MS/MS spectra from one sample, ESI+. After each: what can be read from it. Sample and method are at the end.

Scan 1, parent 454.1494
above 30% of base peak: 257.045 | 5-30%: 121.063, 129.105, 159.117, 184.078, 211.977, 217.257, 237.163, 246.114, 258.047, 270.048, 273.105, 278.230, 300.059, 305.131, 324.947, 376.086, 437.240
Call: Fragments with one fitting formula: 159.117 C12H15+. No formula scored well. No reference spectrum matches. Retention 3.9 min.

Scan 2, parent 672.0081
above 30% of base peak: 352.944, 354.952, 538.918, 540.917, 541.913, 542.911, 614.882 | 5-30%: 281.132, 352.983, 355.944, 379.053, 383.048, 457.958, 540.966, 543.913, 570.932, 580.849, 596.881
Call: Reads as inorganic or metal-containing ion. Retention 5.2 min.

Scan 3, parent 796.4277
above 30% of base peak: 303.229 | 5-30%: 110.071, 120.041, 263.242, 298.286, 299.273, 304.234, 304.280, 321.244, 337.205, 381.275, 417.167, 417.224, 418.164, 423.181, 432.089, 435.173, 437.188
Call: Ion formula probably C45H58N5O8+. Retention 6.0 min.
Peak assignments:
437.188 C28H25N2O3+
435.173 C28H23N2O3+
417.167 C21H25N2O7+
381.275 C21H37N2O4+
321.244 C20H33O3+
303.229 C15H31N2O4+
299.273 C22H35+
298.286 C17H36N3O+
110.071 C5H8N3+

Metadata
Species named by the depositors: Homo sapiens
Acquired on: maXis
Food sample: FF5
Material: fermented food
Dataset: CF Sputum vs. Food
